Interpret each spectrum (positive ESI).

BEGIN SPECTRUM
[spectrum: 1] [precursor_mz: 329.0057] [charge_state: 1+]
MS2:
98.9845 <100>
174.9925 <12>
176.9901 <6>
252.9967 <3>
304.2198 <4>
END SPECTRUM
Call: Ion formula probably C9H19Cl3O4P+. Class: Organic phosphoric acids and derivatives. What was isolated is the M+2 isotope of that ion. RT 22.0 min. CE 40.

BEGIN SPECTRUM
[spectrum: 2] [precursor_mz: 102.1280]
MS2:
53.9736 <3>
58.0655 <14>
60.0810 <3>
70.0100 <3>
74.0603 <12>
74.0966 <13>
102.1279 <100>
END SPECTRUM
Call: Tentatively Triethylamine, CCN(CC)CC or a related isomer (C6H15N, [M+H]+). The spectrum may be mixed. RT 22.0 min. CE 40.
Structure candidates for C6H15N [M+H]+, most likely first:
- Triethylamine, CCN(CC)CC: 0.46
- not listed: 0.54
Fragment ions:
- 58.0655 C3H8N+ (C3H8 lost)
- 60.0810 C3H10N+ (C3H6 lost)
- 74.0966 C4H12N+ (C2H4 lost)
- 102.1279 precursor

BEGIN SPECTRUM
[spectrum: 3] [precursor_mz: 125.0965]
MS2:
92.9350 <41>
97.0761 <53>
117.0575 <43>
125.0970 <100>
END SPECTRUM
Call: Ion formula probably C8H13O+. The spectrum may be mixed. RT 22.0 min. CE 40.

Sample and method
Mass spectrometer: Thermo Q Exactive HF-X Orbitrap
Run type: pooled QC
Method: positive ion data-dependent MS/MS
Run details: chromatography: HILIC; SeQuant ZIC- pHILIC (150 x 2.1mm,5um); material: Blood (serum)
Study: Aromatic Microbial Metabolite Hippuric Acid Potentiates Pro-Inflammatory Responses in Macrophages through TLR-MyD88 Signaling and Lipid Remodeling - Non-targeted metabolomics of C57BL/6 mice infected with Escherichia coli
